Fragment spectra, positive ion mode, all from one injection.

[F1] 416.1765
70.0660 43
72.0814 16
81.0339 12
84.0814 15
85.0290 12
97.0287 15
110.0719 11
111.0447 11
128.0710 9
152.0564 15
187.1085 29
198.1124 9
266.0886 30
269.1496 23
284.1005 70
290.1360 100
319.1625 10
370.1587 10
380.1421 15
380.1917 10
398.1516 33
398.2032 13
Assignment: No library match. No formula scored well. By mass alone: 128.0710 C6H10NO2+, 111.0447 C6H7O2+, 110.0719 C5H8N3+, 97.0287 C5H5O2+, 85.0290 C4H5O2+, 84.0814 C5H10N+, 81.0339 C5H5O+, 72.0814 C4H10N+, 70.0660 C4H8N+. Commonly read as 84.0814 (lysine or pipecolate immonium), 70.0660 (proline immonium), though other structures fit. tR 286 s.

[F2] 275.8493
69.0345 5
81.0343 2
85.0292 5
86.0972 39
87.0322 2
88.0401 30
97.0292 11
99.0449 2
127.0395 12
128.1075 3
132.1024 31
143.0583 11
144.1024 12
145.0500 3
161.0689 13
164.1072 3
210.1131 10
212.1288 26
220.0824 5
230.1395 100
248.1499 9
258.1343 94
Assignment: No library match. No formula scored well. tR 286 s.

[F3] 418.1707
70.0660 52
72.0817 21
84.0452 22
84.0814 20
85.0292 24 C4H5O2+
97.0294 29 C5H5O2+
110.0719 36
116.0714 21
127.0395 24 C6H7O3+
128.0713 25
130.0504 35
142.0502 22
156.0775 30
168.0662 24 C8H10NO3+
192.0662 20 C10H10NO3+
237.1249 29
238.0716 100 C11H12NO5+ (C7H16O5 lost)
256.0860 32
256.1219 32
258.0295 31
334.1788 29
400.1722 76
Assignment: Ion formula probably C18H28NO10+. The call may need more than this one scan. Confidence 0.59. tR 287 s.

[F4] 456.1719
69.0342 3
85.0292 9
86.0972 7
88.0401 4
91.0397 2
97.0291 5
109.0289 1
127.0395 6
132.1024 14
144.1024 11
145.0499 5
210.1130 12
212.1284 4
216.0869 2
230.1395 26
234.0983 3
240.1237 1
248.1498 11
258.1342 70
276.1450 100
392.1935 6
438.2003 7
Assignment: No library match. Formula candidates: C17H30NO13+ (score 0.67, explains 96%). If C17H30NO13+: fragment formulas: 276.1450 C12H22NO6+, 258.1342 C12H20NO5+, 248.1498 C11H22NO5+, 230.1395 C11H20NO4+, 212.1284 C11H18NO3+, 210.1130 C11H16NO3+, 145.0499 C6H9O4+, 127.0395 C6H7O3+, 97.0291 C5H5O2+, 85.0292 C4H5O2+. tR 288 s.

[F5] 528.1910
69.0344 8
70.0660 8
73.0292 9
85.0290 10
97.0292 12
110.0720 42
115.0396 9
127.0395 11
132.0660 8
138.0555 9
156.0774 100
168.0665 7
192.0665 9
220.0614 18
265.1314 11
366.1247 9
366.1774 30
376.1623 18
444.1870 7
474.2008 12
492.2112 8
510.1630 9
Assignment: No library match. No formula scored well. By mass alone: 168.0665 C8H10NO3+, 156.0774 C6H10N3O2+, 138.0555 C7H8NO2+, 132.0660 C5H10NO3+, 127.0395 C6H7O3+, 115.0396 C5H7O3+, 110.0720 C5H8N3+, 97.0292 C5H5O2+, 85.0290 C4H5O2+, 73.0292 C3H5O2+, 70.0660 C4H8N+, 69.0344 C4H5O+. Commonly read as 110.0720 (histidine immonium), though other structures fit. tR 289 s.

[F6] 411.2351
70.0660 15 C4H8N+
84.0449 7 C4H6NO+
84.0813 8 C5H10N+
85.0289 8 C4H5O2+
86.0972 53 C5H12N+
97.0289 7 C5H5O2+
110.0719 34 C5H8N3+
143.0814 5 C6H11N2O2+
156.0774 100 C6H10N3O2+
231.1421 6
235.1197 5 C11H15N4O2+ (C7H16N2O3 lost)
237.0872 5 C11H13N2O4+ (C7H18N4O lost)
237.1235 5
266.0871 6
269.1623 13 C12H21N4O3+ (C6H10N2O2 lost)
324.1543 5
325.1400 7
327.1461 19
357.1546 7
375.1685 9
379.1611 17
393.1748 8
Assignment: Ion formula probably C18H31N6O5+. Confidence 0.62. tR 289 s.

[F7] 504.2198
69.0341 6 C4H5O+
70.0660 25 C4H8N+
73.0290 8 C3H5O2+
81.0341 8 C5H5O+
84.0449 12 C4H6NO+
84.0814 9 C5H10N+
85.0290 11 C4H5O2+
97.0289 18 C5H5O2+
102.0551 9 C4H8NO2+
110.0715 11 C5H8N3+
115.0395 7 C5H7O3+
127.0393 6 C6H7O3+
128.0700 6
196.0972 8 C10H14NO3+
214.1085 32 C10H16NO4+
232.1192 44 C10H18NO5+
245.1138 11 C10H17N2O5+
319.1619 12
342.1651 19
468.1998 100 C21H30N3O9+ (2 H2O lost)
486.2029 16
504.2129 34
Assignment: Ion C21H34N3O11+, likely [M+H]+ of C21H33N3O11; structure open. Confidence 0.85. tR 290 s.

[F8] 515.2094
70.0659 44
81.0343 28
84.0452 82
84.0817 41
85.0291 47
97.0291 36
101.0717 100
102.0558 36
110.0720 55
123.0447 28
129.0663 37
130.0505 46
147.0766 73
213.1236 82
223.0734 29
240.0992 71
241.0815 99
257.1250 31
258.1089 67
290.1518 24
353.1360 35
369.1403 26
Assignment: Possibly a dimer of the ion at 258.1089. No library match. Formula candidates: C20H31N6O10+ (score 0.12, explains 100%). By mass alone: 147.0766 C5H11N2O3+, 130.0505 C5H8NO3+, 129.0663 C5H9N2O2+, 123.0447 C7H7O2+, 110.0720 C5H8N3+, 102.0558 C4H8NO2+, 101.0717 C4H9N2O+, 97.0291 C5H5O2+, 85.0291 C4H5O2+, 84.0817 C5H10N+, 84.0452 C4H6NO+, 81.0343 C5H5O+, 70.0659 C4H8N+. Commonly read as 110.0720 (histidine immonium), 84.0817 (lysine or pipecolate immonium), 84.0452 (glutamate or glutamine fragment), though other structures fit. tR 293 s.

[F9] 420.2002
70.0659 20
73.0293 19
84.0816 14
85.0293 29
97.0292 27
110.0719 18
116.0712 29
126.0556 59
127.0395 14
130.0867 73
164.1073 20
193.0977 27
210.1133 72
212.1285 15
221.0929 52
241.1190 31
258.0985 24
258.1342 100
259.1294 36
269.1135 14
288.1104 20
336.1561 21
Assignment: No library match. No formula scored well. By mass alone: 130.0867 C6H12NO2+, 127.0395 C6H7O3+, 126.0556 C6H8NO2+, 116.0712 C5H10NO2+, 110.0719 C5H8N3+, 97.0292 C5H5O2+, 85.0293 C4H5O2+, 84.0816 C5H10N+, 73.0293 C3H5O2+, 70.0659 C4H8N+. Commonly read as 110.0719 (histidine immonium), 70.0659 (proline immonium), though other structures fit. tR 295 s.

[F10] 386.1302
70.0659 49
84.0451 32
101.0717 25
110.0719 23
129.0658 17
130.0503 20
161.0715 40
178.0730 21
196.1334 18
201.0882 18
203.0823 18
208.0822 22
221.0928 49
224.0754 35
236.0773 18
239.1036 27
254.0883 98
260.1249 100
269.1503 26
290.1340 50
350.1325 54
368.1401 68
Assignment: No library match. No formula scored well. Neutral losses: C5H8O4 to 254.0883. By mass alone: 130.0503 C5H8NO3+, 110.0719 C5H8N3+, 101.0717 C4H9N2O+, 84.0451 C4H6NO+, 70.0659 C4H8N+. Commonly read as 110.0719 (histidine immonium), 84.0451 (glutamate or glutamine fragment), 70.0659 (proline immonium), though other structures fit. tR 295 s.

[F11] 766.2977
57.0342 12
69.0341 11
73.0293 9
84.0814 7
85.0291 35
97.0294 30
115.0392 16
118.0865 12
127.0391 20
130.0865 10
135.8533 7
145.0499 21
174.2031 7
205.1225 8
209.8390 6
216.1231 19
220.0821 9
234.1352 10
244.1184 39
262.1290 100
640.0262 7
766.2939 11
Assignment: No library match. No formula scored well. By mass alone: 118.0865 C5H12NO2+, 115.0392 C5H7O3+, 97.0294 C5H5O2+, 85.0291 C4H5O2+, 84.0814 C5H10N+, 73.0293 C3H5O2+, 69.0341 C4H5O+, 57.0342 C3H5O+. tR 295 s.

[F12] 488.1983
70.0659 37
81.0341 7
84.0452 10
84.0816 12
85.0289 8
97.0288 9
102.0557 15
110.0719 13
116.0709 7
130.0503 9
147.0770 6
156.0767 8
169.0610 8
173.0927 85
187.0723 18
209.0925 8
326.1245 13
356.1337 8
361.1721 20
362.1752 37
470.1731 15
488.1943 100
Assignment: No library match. No formula scored well. By mass alone: 173.0927 C7H13N2O3+, 169.0610 C7H9N2O3+, 147.0770 C5H11N2O3+, 130.0503 C5H8NO3+, 116.0709 C5H10NO2+, 110.0719 C5H8N3+, 102.0557 C4H8NO2+, 97.0288 C5H5O2+, 85.0289 C4H5O2+, 84.0816 C5H10N+, 84.0452 C4H6NO+, 81.0341 C5H5O+, 70.0659 C4H8N+. Commonly read as 110.0719 (histidine immonium), 70.0659 (proline immonium), though other structures fit. tR 298 s.

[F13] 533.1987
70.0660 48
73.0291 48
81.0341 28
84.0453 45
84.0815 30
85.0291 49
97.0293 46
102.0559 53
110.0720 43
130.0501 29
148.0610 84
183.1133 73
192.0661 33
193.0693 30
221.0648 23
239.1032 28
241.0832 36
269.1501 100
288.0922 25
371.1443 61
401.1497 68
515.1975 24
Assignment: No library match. No formula scored well. By mass alone: 130.0501 C5H8NO3+, 110.0720 C5H8N3+, 102.0559 C4H8NO2+, 97.0293 C5H5O2+, 85.0291 C4H5O2+, 84.0815 C5H10N+, 84.0453 C4H6NO+, 81.0341 C5H5O+, 73.0291 C3H5O2+, 70.0660 C4H8N+. Commonly read as 110.0720 (histidine immonium), 84.0815 (lysine or pipecolate immonium), 84.0453 (glutamate or glutamine fragment), though other structures fit. tR 299 s.

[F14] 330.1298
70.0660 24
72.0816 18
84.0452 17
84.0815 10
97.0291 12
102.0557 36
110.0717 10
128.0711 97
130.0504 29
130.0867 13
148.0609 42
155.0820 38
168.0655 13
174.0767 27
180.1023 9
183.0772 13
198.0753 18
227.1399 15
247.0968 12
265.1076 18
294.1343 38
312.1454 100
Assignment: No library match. No formula scored well. By mass alone: 155.0820 C7H11N2O2+, 130.0867 C6H12NO2+, 130.0504 C5H8NO3+, 128.0711 C6H10NO2+, 110.0717 C5H8N3+, 102.0557 C4H8NO2+, 97.0291 C5H5O2+, 84.0815 C5H10N+, 84.0452 C4H6NO+, 72.0816 C4H10N+, 70.0660 C4H8N+. Commonly read as 84.0452 (glutamate or glutamine fragment), 70.0660 (proline immonium), though other structures fit. tR 299 s.

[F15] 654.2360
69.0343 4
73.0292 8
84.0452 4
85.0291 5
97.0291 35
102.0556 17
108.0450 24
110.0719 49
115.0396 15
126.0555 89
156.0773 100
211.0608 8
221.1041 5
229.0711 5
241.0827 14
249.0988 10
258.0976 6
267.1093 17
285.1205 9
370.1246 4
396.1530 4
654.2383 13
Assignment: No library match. Formula candidates: C26H36N7O13+ (score 0.17, explains 100%). By mass alone: 156.0773 C6H10N3O2+, 126.0555 C6H8NO2+, 115.0396 C5H7O3+, 110.0719 C5H8N3+, 108.0450 C6H6NO+, 102.0556 C4H8NO2+, 97.0291 C5H5O2+, 85.0291 C4H5O2+, 73.0292 C3H5O2+. Commonly read as 110.0719 (histidine immonium), though other structures fit. tR 301 s.

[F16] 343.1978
70.0659 63 C4H8N+
72.0816 8 C4H10N+
81.0344 3
84.0817 3
97.0291 6 C5H5O2+
111.0448 2
122.0607 2
147.0769 6 C5H11N2O3+ (C10H16N2O2 lost)
148.0608 4 C5H10NO4+ (C10H17N3O lost)
168.0660 100 C8H10NO3+ (C7H17N3O2 lost)
169.0702 4
169.1341 72 C9H17N2O+ (C6H10N2O4 lost)
196.0609 14 C9H10NO4+ (C6H17N3O lost)
197.1290 24 C10H17N2O2+ (C5H10N2O3 lost)
244.1299 29 C10H18N3O4+ (C5H9NO lost)
247.1297 11 C10H19N2O5+ (C5H8N2 lost)
251.1036 3
297.1093 34
325.1088 8
325.1468 3
326.1294 3
343.2015 10 C15H27N4O5+ precursor
Assignment: Tentatively Val-Pro-Gln, CC(C)C(N)C(=O)N1CCCC1C(=O)NC(CCC(N)=O)C(=O)O or a related isomer (C15H26N4O5, [M+H]+). Confidence 0.50. tR 303 s.
Structure candidates for C15H26N4O5 [M+H]+, most likely first: Val-Pro-Gln, CC(C)C(N)C(=O)N1CCCC1C(=O)NC(CCC(N)=O)C(=O)O, p=0.16; something else, p=0.84

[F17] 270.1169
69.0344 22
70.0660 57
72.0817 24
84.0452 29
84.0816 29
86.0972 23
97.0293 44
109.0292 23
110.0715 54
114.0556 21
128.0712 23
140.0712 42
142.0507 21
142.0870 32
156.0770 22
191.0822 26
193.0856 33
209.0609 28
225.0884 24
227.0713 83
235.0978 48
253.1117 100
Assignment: Ion formula probably C12H17N2O5+. What was isolated is the M+1 isotope of that ion. Confidence 0.84. tR 303 s.

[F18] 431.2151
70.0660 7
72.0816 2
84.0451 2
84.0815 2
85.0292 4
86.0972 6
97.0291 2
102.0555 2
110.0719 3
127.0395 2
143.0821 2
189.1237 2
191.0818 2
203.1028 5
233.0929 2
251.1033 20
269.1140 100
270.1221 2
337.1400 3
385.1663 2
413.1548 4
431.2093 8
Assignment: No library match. No formula scored well. By mass alone: 86.0972 C5H12N+, 70.0660 C4H8N+. tR 307 s.

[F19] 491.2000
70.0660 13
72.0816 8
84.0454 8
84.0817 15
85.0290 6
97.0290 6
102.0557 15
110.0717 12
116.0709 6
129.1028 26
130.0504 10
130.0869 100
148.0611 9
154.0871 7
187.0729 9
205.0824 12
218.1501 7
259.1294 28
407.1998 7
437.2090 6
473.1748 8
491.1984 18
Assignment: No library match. No formula scored well. By mass alone: 154.0871 C8H12NO2+, 148.0611 C5H10NO4+, 130.0869 C6H12NO2+, 130.0504 C5H8NO3+, 129.1028 C6H13N2O+, 116.0709 C5H10NO2+, 110.0717 C5H8N3+, 102.0557 C4H8NO2+, 97.0290 C5H5O2+, 85.0290 C4H5O2+, 84.0817 C5H10N+, 84.0454 C4H6NO+, 72.0816 C4H10N+, 70.0660 C4H8N+. tR 307 s.

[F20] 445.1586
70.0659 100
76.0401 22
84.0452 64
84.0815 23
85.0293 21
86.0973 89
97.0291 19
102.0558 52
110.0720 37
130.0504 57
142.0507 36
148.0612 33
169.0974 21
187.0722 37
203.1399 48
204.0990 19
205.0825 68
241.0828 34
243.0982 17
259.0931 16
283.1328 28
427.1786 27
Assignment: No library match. No formula scored well. By mass alone: 148.0612 C5H10NO4+, 142.0507 C6H8NO3+, 130.0504 C5H8NO3+, 110.0720 C5H8N3+, 102.0558 C4H8NO2+, 97.0291 C5H5O2+, 86.0973 C5H12N+, 85.0293 C4H5O2+, 84.0815 C5H10N+, 84.0452 C4H6NO+, 76.0401 C2H6NO2+, 70.0659 C4H8N+. Commonly read as 110.0720 (histidine immonium), 86.0973 (leucine or isoleucine immonium), 84.0815 (lysine or pipecolate immonium), though other structures fit. tR 307 s.

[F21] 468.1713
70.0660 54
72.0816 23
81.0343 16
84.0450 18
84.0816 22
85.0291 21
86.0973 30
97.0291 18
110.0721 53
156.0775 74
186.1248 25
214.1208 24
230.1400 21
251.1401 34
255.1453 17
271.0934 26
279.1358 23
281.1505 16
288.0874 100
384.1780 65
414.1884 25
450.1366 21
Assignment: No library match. No formula scored well. By mass alone: 156.0775 C6H10N3O2+, 97.0291 C5H5O2+, 86.0973 C5H12N+, 85.0291 C4H5O2+, 84.0816 C5H10N+, 84.0450 C4H6NO+, 81.0343 C5H5O+, 72.0816 C4H10N+, 70.0660 C4H8N+. Commonly read as 86.0973 (leucine or isoleucine immonium), 84.0816 (lysine or pipecolate immonium), 84.0450 (glutamate or glutamine fragment), though other structures fit. tR 308 s.

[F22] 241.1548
70.0659 93 C4H8N+ (C8H13NO3 lost)
74.0609 2
84.0452 16 C4H6NO+ (C8H15NO2 lost)
84.0815 2
97.0767 2
102.0556 2
112.0875 100
113.0912 2
118.0504 5 C4H8NO3+ (C8H13N lost)
125.0605 2
130.0504 5 C5H8NO3+ (C7H13N lost)
130.0868 3
154.0504 2
155.0820 2
179.1269 3
182.0820 2
195.0775 2
196.0971 3
197.1399 2
223.1116 2
224.0913 2
241.1569 8 C12H21N2O3+ precursor
Assignment: Ion formula probably C12H21N2O3+. Another ion of the same compound would help confirm this. Confidence 0.58. tR 308 s.

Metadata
Source given for the study: cereal vinegar sediment (food)
MS platform: Q Exactive HF-X
Sample metadata: material: cereal vinegar sediment; method: positive mode, HSS T3, Q Exactive HF-X; extract: 80% methanol
Project: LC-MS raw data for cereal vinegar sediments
Keywords: cereal vinegar sediment, LC-MS
Accession: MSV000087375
